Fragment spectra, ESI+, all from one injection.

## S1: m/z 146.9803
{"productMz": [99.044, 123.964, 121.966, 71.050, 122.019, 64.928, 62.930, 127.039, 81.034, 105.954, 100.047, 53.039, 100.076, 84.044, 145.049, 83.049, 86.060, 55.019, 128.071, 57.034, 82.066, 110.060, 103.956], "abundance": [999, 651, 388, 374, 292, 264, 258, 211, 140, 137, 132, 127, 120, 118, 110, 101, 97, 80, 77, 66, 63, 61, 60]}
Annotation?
Reads as inorganic or metal-containing ion. This scan alone may not settle the call. Estimated probability 0.78. Retention 6.3 min.

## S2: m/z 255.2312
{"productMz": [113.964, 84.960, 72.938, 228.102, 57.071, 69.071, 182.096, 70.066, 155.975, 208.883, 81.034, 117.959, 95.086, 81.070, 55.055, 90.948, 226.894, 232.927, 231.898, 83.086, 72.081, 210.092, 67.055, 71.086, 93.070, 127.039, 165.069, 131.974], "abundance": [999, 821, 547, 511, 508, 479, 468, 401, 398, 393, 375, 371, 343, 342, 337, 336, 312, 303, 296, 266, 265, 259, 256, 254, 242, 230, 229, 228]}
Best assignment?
Low-mass fragments fit 95.086 C7H11+, 83.086 C6H11+, 81.070 C6H9+, 71.086 C5H11+, 69.071 C5H9+, 67.055 C5H7+, 57.071 C4H9+, 55.055 C4H7+. No confident formula. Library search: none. Retention 6.3 min.

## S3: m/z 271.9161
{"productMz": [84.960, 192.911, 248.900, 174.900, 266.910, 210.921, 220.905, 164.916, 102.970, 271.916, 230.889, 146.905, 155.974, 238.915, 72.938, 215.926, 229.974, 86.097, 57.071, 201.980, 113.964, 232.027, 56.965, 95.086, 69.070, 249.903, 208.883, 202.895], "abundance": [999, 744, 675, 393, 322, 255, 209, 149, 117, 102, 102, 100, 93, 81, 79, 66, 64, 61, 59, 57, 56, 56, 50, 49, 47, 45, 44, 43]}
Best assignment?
Reads as inorganic or metal-containing ion. Estimated probability 0.80. Retention 6.3 min.

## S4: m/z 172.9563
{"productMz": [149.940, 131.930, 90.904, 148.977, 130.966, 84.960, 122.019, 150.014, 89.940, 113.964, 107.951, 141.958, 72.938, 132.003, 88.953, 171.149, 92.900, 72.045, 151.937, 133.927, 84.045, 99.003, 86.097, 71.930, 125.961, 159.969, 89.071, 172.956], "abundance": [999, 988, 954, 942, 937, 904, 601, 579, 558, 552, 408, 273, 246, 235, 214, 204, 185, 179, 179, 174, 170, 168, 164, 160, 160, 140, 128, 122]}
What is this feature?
Reads as inorganic or metal-containing ion. Estimated probability 0.80. Retention 6.3 min.

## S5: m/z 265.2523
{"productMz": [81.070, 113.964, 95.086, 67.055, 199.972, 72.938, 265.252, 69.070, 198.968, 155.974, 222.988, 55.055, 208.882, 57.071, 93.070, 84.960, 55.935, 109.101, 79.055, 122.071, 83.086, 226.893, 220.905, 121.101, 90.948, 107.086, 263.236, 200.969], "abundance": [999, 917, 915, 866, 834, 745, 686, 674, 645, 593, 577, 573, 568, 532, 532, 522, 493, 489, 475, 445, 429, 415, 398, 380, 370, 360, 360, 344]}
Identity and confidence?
Ion formula C18H33O+; adduct and structure open. Retention 6.3 min.

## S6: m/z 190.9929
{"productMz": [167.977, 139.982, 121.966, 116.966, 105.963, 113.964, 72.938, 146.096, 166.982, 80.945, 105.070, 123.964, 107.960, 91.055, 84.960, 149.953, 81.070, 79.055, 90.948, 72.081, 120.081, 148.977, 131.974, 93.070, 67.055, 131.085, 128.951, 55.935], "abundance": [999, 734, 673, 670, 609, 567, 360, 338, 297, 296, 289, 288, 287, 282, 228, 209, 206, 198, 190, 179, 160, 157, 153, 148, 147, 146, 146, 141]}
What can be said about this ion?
Reads as inorganic or metal-containing ion. Estimated probability 0.65. Retention 6.3 min.

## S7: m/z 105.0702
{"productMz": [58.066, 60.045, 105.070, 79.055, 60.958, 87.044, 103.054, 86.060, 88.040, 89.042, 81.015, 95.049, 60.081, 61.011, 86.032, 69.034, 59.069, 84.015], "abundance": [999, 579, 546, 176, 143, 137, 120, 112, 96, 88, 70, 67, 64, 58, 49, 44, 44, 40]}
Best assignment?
Ion formula probably C8H9+. May be an in-source fragment. Some main peaks are unassigned, so the spectrum may be mixed. Retention 6.2 min.

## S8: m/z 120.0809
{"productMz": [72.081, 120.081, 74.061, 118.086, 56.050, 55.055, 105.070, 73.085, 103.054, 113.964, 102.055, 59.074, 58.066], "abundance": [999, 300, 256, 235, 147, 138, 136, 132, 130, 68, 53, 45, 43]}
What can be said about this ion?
Ion formula C8H10N+; adduct and structure open. Retention 6.3 min.

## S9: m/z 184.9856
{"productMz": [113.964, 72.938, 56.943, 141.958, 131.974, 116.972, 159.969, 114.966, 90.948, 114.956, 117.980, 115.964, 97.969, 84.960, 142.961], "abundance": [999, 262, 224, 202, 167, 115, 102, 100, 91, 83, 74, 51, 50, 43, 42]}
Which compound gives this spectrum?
Reads as inorganic or metal-containing ion. Estimated probability 0.80. Retention 6.3 min.

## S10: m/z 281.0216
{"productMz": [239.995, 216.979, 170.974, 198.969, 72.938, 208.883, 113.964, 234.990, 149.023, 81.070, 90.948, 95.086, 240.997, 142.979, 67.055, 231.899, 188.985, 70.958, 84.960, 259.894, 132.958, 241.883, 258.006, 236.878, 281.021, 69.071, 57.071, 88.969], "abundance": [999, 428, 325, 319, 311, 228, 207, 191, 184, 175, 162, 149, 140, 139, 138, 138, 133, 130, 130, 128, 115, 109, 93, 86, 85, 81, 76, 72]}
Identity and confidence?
Reads as inorganic or metal-containing ion. Estimated probability 0.80. Retention 6.3 min.

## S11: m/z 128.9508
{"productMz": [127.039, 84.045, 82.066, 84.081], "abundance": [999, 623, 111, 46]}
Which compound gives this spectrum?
No confident formula. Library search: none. Retention 6.3 min.

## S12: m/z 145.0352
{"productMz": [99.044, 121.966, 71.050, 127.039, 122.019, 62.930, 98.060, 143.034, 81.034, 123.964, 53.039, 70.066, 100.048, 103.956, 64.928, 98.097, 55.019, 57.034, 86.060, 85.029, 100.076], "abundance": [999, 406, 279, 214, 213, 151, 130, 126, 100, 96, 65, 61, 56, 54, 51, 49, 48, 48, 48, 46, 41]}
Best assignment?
Reads as inorganic or metal-containing ion. This scan alone may not settle the call. Estimated probability 0.78. Retention 6.3 min.

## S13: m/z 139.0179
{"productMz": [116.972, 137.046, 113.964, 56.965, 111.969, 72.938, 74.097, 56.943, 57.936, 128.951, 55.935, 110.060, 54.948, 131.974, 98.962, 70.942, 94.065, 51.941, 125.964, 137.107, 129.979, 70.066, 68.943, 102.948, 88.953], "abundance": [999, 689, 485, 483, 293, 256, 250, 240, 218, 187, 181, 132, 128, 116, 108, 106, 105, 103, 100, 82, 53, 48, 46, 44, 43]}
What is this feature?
Reads as inorganic or metal-containing ion. This scan alone may not settle the call. Estimated probability 0.78. Retention 6.3 min.

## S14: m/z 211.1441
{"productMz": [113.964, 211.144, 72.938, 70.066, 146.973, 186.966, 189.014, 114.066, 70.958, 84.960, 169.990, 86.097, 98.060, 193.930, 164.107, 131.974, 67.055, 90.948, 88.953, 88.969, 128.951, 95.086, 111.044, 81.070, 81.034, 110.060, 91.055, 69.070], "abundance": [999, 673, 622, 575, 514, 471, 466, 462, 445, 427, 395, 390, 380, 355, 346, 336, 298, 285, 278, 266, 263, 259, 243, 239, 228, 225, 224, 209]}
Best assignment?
Ion formula probably C11H19N2O2+. This scan alone may not settle the call. Some main peaks are unassigned, so the spectrum may be mixed. Retention 6.3 min.

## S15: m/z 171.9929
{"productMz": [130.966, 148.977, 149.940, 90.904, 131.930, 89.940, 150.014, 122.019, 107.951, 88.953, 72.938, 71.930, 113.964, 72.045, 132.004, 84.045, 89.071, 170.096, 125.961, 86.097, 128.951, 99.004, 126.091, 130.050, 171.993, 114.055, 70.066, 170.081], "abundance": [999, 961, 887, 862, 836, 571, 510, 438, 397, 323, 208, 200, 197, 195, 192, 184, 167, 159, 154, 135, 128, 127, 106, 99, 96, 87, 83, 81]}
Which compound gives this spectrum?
Likely iron adduct ion: FeC4H8N2O2+. Estimated probability 0.91. Retention 6.3 min.

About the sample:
Organism or sample type: Mus musculus
Instrument: Q Exactive Plus
Preparation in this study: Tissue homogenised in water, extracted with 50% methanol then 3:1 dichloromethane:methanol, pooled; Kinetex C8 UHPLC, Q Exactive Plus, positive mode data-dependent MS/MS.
Treatment: infected, carnitine
Health: acute Chagas disease
Strain: C3H/HeJ
Time: 17 days after infection
Method: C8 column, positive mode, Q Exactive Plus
Material: liver
Dataset: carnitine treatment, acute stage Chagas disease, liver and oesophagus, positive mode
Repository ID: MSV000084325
